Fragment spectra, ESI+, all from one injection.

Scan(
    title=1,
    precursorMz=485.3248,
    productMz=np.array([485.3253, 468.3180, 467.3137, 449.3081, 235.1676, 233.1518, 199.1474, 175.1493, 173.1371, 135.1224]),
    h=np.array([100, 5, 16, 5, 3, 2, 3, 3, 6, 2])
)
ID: The ion is C30H45O5+. Retention 5.5 min.

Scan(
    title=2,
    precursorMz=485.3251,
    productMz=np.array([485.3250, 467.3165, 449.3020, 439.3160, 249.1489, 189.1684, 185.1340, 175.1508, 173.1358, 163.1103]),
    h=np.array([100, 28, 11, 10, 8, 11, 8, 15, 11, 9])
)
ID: The ion is C30H45O5+. A better scan would help confirm this. Retention 5.6 min.

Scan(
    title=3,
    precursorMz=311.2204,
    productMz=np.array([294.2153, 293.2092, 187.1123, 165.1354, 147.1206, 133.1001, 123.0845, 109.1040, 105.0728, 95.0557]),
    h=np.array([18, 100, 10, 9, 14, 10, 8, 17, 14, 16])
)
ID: Ion formula probably C18H31O4+. Retention 5.7 min.

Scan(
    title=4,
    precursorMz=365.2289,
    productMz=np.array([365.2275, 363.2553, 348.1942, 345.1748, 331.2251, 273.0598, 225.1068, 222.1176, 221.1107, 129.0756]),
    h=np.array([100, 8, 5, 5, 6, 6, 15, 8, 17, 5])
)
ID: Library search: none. No confident formula. Retention 5.9 min.

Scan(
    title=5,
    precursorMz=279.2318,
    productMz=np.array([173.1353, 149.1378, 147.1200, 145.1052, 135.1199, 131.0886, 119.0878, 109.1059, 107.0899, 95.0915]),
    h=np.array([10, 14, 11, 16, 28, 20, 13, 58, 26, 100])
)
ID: Ion formula probably C18H31O2+. A better scan would help confirm this. Some main peaks are unassigned, so the spectrum may be mixed. Retention 6.0 min.

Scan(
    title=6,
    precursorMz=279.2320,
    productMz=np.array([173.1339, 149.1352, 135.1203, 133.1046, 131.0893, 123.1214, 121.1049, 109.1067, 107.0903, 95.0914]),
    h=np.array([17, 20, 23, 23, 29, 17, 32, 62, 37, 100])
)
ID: The ion is C18H31O2+. A better scan would help confirm this. Some main peaks are unassigned, so the spectrum may be mixed. Retention 6.0 min.

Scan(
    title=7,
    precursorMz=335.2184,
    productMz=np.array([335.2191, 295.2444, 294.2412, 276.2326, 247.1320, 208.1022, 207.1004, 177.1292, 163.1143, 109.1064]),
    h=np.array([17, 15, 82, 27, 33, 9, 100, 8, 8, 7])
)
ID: A weak lead: FA 18:2;O2, C18H32O4, [M+Na]+. Estimated probability 0.51. Retention 6.2 min.
Peak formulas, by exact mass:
177.1292 C12H17O+
207.1004 C10H16NaO3+
247.1320 C13H20NaO3+ (C5H12O lost)
335.2191 C18H32NaO4+ precursor

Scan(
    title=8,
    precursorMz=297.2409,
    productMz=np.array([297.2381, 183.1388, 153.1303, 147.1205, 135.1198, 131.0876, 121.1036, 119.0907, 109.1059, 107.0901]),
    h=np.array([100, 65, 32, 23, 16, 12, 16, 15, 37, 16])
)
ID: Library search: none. No confident formula. Retention 6.5 min.

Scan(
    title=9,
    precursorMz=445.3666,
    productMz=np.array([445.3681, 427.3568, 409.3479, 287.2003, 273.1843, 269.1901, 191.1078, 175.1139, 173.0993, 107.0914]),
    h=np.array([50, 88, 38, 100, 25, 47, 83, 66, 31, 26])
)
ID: C29H49O3+; most likely C29H48O3 as [M+H]+. No structure assigned. Likely class: Steroids and steroid derivatives. Estimated probability 0.83. Retention 6.6 min.
Peak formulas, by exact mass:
175.1139 C12H15O+
191.1078 C12H15O2+
273.1843 C18H25O2+
287.2003 C19H27O2+
409.3479 C29H45O+ (2 H2O lost)
427.3568 C29H47O2+ (H2O lost)
445.3681 C29H49O3+ precursor

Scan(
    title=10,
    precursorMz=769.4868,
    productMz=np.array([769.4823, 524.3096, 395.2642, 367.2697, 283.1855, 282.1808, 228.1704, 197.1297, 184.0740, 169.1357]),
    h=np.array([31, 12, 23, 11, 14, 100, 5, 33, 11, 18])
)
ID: Ion formula probably C36H65N8O10+. Estimated probability 0.60. Retention 6.6 min.
Peak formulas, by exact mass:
169.1357 C9H17N2O+
197.1297 C10H17N2O2+
769.4823 C36H65N8O10+ precursor

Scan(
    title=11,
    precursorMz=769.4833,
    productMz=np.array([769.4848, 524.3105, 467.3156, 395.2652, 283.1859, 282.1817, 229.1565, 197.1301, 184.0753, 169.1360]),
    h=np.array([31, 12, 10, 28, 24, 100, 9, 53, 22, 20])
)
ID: Ion formula probably C36H65N8O10+. Estimated probability 0.60. Retention 6.7 min.
Peak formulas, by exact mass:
197.1301 C10H17N2O2+
229.1565 C11H21N2O3+
282.1817 C14H24N3O3+
769.4848 C36H65N8O10+ precursor

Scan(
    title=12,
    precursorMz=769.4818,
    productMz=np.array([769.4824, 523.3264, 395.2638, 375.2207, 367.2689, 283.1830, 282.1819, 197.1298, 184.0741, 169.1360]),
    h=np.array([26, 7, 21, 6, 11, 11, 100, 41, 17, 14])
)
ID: Ion formula probably C36H65N8O10+. Estimated probability 0.60. Retention 6.7 min.
Peak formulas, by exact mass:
197.1298 C10H17N2O2+
282.1819 C14H24N3O3+
769.4824 C36H65N8O10+ precursor

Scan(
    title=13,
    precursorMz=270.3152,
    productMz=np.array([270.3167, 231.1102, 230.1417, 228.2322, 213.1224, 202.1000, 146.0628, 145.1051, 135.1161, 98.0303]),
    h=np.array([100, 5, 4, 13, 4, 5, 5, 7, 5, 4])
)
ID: Ion formula probably C18H40N+. Retention 6.8 min.

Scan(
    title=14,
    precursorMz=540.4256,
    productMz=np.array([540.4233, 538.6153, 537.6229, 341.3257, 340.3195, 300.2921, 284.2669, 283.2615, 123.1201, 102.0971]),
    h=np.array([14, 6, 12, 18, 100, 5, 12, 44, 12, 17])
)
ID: The ion is C31H58NO6+. A better scan would help confirm this. Retention 6.8 min.

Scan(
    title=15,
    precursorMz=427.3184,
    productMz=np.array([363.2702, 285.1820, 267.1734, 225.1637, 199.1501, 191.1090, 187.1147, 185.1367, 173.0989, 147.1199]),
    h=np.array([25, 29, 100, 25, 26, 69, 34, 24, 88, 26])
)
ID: Ion formula probably C28H43O3+. Retention 7.1 min.

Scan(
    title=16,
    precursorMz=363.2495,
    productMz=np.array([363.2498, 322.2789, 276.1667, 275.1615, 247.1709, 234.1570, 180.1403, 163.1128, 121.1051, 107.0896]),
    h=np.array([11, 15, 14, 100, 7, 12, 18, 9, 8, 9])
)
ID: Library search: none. No confident formula. Retention 7.2 min.

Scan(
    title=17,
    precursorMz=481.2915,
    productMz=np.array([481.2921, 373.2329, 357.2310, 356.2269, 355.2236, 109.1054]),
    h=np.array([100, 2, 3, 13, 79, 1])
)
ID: C28H42NaO5+; most likely C28H42O5 as [M+Na]+. No structure assigned. Likely class: Prenol lipids. A better scan would help confirm this. Estimated probability 0.78. Retention 7.3 min.
Candidates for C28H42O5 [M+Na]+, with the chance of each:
Chaxine B, CC(C)C(C)C=CC(C)C1CCC2C(=CC(=O)OC3(C)CCC(O)CC3=O)C(=O)CCC21C: 29%
CC(C)C(C)C=CC(C)C1CCC2C(=CC(=O)OC3CCC(C)(O)C(=O)C3)C(=O)CCC21C: 4%
other: 67%
Peak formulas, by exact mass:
355.2236 C21H32NaO3+
481.2921 C28H42NaO5+ precursor

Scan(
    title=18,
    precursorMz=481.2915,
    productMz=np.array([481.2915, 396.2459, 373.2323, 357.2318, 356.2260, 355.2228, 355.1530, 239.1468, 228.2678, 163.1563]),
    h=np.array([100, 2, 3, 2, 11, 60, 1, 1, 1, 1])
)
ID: Ion formula probably C28H42NaO5+. A better scan would help confirm this. Retention 7.3 min.

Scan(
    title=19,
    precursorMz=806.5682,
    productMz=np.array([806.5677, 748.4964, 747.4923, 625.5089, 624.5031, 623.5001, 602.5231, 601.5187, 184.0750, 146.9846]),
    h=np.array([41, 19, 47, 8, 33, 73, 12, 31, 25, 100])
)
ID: Ion formula probably C44H82NNaO8P+. Likely class: Glycerophospholipids. Estimated probability 0.74. Retention 7.4 min.
Peak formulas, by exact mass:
146.9846 C4H4O4P+
747.4923 C41H73NaO8P+ (C3H9N lost)
806.5677 C44H82NNaO8P+ precursor

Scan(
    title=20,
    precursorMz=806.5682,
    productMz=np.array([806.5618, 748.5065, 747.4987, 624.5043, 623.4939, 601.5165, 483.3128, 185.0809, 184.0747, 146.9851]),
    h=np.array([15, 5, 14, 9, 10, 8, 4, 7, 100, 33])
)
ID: C46H81NO8P+; most likely C46H80NO8P as [M+H]+. No structure assigned. Estimated probability 0.88. Retention 7.4 min.
Peak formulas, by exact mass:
146.9851 C4H4O4P+
184.0747 C5H15NO4P+
747.4987 C43H72O8P+ (C3H9N lost)

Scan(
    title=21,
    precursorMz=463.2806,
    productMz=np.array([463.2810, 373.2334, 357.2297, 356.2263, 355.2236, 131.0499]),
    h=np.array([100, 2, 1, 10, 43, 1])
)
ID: C28H40NaO4+; most likely C28H40O4 as [M+Na]+. No structure assigned. Estimated probability 0.76. Retention 7.8 min.
Candidates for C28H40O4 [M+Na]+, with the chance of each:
Jiangxienone, CC(C)C(C)C=CC(C)C1CCC2C(=CC(=O)OC3(C)CCC=CC3=O)C(=O)CCC21C: 48%
other: 52%
Peak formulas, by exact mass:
355.2236 C21H32NaO3+
463.2810 C28H40NaO4+ precursor

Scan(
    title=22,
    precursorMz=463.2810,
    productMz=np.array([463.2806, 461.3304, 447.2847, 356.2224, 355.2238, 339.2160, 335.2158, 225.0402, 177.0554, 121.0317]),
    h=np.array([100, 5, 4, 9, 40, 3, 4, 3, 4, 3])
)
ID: C28H40NaO4+; most likely C28H40O4 as [M+Na]+. No structure assigned. A better scan would help confirm this. Estimated probability 0.70. Retention 7.8 min.
Candidates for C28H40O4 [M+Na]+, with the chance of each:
Jiangxienone, CC(C)C(C)C=CC(C)C1CCC2C(=CC(=O)OC3(C)CCC=CC3=O)C(=O)CCC21C: 30%
other: 70%
Peak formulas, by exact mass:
177.0554 C10H9O3+
355.2238 C21H32NaO3+
463.2806 C28H40NaO4+ precursor

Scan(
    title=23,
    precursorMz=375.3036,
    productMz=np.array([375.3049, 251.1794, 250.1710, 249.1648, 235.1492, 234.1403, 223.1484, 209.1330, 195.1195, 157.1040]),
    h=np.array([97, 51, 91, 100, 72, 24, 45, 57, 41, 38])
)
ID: Ion formula probably C28H39+. Another ion of the same compound would help confirm this. Estimated probability 0.83. Retention 8.0 min.
Peak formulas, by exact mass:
209.1330 C16H17+
223.1484 C17H19+
234.1403 C18H18+•
235.1492 C18H19+
249.1648 C19H21+
250.1710 C19H22+•
251.1794 C19H23+
375.3049 C28H39+ precursor

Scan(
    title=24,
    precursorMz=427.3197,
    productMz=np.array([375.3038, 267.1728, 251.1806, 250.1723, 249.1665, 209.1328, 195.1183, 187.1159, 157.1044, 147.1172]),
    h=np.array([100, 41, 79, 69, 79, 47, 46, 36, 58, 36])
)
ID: The ion is C28H43O3+. A better scan would help confirm this. Retention 8.0 min.

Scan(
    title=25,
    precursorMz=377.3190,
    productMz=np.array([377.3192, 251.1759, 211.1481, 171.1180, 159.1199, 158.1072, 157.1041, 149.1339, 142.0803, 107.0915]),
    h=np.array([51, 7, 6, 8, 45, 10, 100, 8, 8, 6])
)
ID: Ion formula probably C28H41+. Another ion of the same compound would help confirm this. Some main peaks are unassigned, so the spectrum may be mixed. Retention 8.1 min.

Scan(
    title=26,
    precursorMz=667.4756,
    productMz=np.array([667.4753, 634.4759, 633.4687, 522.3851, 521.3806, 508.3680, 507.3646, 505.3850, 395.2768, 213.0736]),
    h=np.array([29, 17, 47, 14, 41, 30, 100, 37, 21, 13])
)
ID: C36H68NaO9+; most likely C36H68O9 as [M+Na]+. No structure assigned. Estimated probability 0.75. Retention 8.2 min.
Peak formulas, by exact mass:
213.0736 C8H14NaO5+
395.2768 C21H40NaO5+
507.3646 C28H52NaO6+
521.3806 C29H54NaO6+
667.4753 C36H68NaO9+ precursor

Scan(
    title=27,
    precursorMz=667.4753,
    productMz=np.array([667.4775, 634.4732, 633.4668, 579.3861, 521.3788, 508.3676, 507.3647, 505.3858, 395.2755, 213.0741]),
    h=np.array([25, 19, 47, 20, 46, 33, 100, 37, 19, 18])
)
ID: C36H68NaO9+; most likely C36H68O9 as [M+Na]+. No structure assigned. Retention 8.2 min.

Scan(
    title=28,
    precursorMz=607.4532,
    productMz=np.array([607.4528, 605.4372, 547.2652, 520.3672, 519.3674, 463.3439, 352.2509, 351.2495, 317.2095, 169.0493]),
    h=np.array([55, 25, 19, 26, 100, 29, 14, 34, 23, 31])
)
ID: C34H64NaO7+; most likely C34H64O7 as [M+Na]+. No structure assigned. A better scan would help confirm this. Estimated probability 0.71. Retention 8.2 min.
Peak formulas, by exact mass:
317.2095 C18H30NaO3+
463.3439 C26H48NaO5+
519.3674 C29H52NaO6+ (C5H12O lost)
607.4528 C34H64NaO7+ precursor

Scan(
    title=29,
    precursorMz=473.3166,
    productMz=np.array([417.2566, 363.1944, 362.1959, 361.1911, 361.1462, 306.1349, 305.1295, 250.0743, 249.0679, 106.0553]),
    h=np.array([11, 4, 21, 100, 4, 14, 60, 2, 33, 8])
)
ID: C29H46O3P+; most likely C29H45O3P as [M+H]+. No structure assigned. Retention 8.5 min.

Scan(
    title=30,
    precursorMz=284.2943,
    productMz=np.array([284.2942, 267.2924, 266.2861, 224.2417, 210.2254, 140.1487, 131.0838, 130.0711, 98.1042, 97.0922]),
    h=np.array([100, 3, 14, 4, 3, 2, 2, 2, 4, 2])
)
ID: C18H38NO+; most likely C18H37NO as [M+H]+. No structure assigned. Retention 8.5 min.

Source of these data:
Organism or sample type: Trachymyrmex septentrionalis
Mass spectrometer: impact
Study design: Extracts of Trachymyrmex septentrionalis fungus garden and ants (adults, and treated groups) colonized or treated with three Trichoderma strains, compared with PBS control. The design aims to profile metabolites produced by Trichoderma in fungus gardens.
This injection: treatment: Trichoderma sp. JKS1921; extract: dichloromethane-methanol 2:1
Study: Trachymyrmex septentrionalis fungus garden colonized with Trichoderma sp JKS1879 JKS1921 and JKS1884
Keywords: Fungus garden, Trichoderma
Accession: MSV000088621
